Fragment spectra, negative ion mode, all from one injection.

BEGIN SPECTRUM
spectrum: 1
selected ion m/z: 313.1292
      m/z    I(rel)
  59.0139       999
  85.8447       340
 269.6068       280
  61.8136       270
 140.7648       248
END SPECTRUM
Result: Tentative composition C15H21O7-. A better scan would help confirm this. Much of the strong signal is not assigned to this ion. The spectrum may be mixed. RT 26.4 min. CE 30.

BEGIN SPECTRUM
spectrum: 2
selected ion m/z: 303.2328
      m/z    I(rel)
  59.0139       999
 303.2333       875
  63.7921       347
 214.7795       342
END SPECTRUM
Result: Composition C20H31O2-; not identified further. A better scan would help confirm this. Confidence 0.93. The spectrum may be mixed. RT 26.4 min. CE 30.
Assigned peaks: 59.0139: C2H3O2- | 303.2333: precursor

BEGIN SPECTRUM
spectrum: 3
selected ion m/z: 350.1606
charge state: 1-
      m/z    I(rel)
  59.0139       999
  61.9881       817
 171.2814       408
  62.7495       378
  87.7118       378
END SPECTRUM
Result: Composition C18H24NO6-; not identified further. Confidence 0.97. RT 26.4 min. CE 30.
Assigned peaks: 59.0139: C2H3O2-

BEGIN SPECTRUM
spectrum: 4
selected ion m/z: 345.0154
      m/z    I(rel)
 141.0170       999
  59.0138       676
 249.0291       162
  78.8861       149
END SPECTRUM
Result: Probably not a sample metabolite as such: salt cluster ion, C8H13O9Na4-. A better scan would help confirm this. Confidence 0.80. The spectrum may be mixed. RT 26.4 min. CE 30.

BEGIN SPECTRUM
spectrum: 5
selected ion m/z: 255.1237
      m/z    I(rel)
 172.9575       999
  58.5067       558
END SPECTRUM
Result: Tentative composition C13H19O5-. A better scan would help confirm this. The spectrum may be mixed. RT 26.4 min. CE 30.

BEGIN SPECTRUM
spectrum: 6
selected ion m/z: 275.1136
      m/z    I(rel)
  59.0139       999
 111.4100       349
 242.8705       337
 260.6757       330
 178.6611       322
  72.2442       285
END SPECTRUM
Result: Tentative composition C12H19O7-. A better scan would help confirm this. The spectrum may be mixed. RT 26.4 min. CE 30.

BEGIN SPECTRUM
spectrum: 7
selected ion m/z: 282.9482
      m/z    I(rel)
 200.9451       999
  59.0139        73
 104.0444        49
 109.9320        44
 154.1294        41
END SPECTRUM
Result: Reads as inorganic or metal-containing ion. Confidence 0.65. The spectrum may be mixed. RT 26.5 min. CE 30.

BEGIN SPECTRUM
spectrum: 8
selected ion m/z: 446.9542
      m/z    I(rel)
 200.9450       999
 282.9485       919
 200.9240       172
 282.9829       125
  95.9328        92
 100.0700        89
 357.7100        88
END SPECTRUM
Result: Reads as inorganic or metal-containing ion. Confidence 0.80. RT 26.5 min. CE 30.

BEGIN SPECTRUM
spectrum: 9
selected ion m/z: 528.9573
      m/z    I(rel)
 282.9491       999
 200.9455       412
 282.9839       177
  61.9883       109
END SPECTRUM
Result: Reads as inorganic or metal-containing ion. Confidence 0.80. RT 26.5 min. CE 30.

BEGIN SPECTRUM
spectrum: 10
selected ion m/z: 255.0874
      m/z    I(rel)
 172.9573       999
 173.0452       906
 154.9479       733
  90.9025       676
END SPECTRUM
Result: Tentative composition C12H15O6-. A better scan would help confirm this. The spectrum may be mixed. RT 26.5 min. CE 30.

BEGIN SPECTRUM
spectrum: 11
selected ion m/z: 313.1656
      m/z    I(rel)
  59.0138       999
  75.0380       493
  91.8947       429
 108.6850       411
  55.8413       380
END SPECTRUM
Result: Tentative composition C16H25O6-. Much of the strong signal is not assigned to this ion. The spectrum may be mixed. RT 26.5 min. CE 30.

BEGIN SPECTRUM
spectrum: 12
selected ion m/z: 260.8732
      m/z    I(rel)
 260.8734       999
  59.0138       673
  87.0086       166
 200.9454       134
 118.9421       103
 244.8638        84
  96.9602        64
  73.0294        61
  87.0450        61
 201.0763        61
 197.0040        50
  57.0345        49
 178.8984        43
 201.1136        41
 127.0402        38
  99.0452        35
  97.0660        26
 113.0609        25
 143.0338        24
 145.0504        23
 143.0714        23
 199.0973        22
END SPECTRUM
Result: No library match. No formula scored well. The spectrum may be mixed. RT 26.5 min. CE 30.

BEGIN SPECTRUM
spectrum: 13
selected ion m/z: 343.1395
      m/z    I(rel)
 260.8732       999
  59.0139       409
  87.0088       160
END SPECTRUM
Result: Tentative composition C16H23O8-. A better scan would help confirm this. Much of the strong signal is not assigned to this ion. The spectrum may be mixed. RT 26.5 min. CE 30.

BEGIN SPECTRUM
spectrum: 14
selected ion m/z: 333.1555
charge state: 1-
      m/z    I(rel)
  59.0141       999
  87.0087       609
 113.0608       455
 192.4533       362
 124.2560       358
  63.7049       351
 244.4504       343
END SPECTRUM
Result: Tentative composition C15H25O8-. Confidence 0.81. RT 26.5 min. CE 30.
Assigned peaks: 59.0141: C2H3O2- | 87.0087: C3H3O3- | 113.0608: C6H9O2-

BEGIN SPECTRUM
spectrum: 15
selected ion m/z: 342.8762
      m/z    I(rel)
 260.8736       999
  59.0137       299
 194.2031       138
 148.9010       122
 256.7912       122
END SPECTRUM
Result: Reads as inorganic or metal-containing ion. Confidence 0.65. The spectrum may be mixed. RT 26.5 min. CE 30.

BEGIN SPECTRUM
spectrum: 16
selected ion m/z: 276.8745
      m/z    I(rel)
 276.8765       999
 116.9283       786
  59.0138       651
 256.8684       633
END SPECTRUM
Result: Reads as inorganic or metal-containing ion. Confidence 0.80. The spectrum may be mixed. RT 26.5 min. CE 30.

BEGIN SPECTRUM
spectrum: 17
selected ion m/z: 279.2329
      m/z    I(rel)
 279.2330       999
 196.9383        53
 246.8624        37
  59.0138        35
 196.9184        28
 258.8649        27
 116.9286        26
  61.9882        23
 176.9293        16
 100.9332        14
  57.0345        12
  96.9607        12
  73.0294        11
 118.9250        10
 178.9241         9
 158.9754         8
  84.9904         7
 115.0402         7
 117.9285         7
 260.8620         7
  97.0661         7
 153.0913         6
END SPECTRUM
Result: Composition C18H31O2-; not identified further. A better scan would help confirm this. RT 26.5 min. CE 30.

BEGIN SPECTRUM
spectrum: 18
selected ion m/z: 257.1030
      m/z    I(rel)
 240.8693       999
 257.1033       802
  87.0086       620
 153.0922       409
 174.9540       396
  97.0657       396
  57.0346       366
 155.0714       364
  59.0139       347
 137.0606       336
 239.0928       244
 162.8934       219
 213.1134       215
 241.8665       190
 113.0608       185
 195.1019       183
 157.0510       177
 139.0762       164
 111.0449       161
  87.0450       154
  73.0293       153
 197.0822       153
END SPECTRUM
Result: Composition C12H17O6-; not identified further. Confidence 1.00. The spectrum may be mixed. RT 26.5 min. CE 30.
Assigned peaks: 57.0346: C3H5O- | 59.0139: C2H3O2- | 73.0293: C3H5O2- | 87.0086: C3H3O3- | 87.0450: C4H7O2- | 97.0657: C6H9O- | 111.0449: C6H7O2- | 113.0608: C6H9O2- | 137.0606: C8H9O2- | 139.0762: C8H11O2- | 153.0922: C9H13O2- | 155.0714: C8H11O3- | 157.0510: C7H9O4- | 195.1019: C11H15O3- (CH2O3 lost) | 197.0822: C10H13O4- (C2H4O2 lost) | 213.1134: C11H17O4- (CO2 lost) | 239.0928: C12H15O5- (H2O lost) | 257.1033: precursor

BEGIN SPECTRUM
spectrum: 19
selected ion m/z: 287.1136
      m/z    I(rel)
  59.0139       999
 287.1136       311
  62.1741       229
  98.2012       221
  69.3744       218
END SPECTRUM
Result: Composition C13H19O7-; not identified further. A better scan would help confirm this. Confidence 0.94. RT 26.5 min. CE 30.
Assigned peaks: 59.0139: C2H3O2- | 287.1136: precursor

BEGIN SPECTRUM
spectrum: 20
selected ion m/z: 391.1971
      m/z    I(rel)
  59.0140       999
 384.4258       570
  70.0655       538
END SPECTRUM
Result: Tentative composition C18H31O9-. A better scan would help confirm this. Much of the strong signal is not assigned to this ion. RT 26.5 min. CE 30.

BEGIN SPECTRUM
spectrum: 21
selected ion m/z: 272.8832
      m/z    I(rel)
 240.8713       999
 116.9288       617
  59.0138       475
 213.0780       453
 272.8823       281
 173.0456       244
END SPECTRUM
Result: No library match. No formula scored well. The spectrum may be mixed. RT 26.5 min. CE 30.

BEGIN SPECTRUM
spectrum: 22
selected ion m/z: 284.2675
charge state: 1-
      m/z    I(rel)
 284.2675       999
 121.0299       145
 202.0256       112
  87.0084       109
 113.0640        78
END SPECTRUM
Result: Tentative composition C18H35O2-. What was isolated is the M+1 isotope of that ion. RT 26.5 min. CE 30.

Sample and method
Organism: Caenorhabditis elegans
Mass spectrometer: Thermo Orbitrap ID-X Tribrid
Study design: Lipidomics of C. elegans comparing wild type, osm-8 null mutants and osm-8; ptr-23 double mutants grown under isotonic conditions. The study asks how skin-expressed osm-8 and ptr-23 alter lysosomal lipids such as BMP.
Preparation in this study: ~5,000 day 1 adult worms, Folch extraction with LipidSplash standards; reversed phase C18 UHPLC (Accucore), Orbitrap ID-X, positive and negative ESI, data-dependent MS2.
Time: day 1 adult
Method: negative mode lipidomics, C18
Genotype: wild type
Medium: NGM plates with OP50, 51 mM NaCl
Material: whole worms (day 1 adults)
Data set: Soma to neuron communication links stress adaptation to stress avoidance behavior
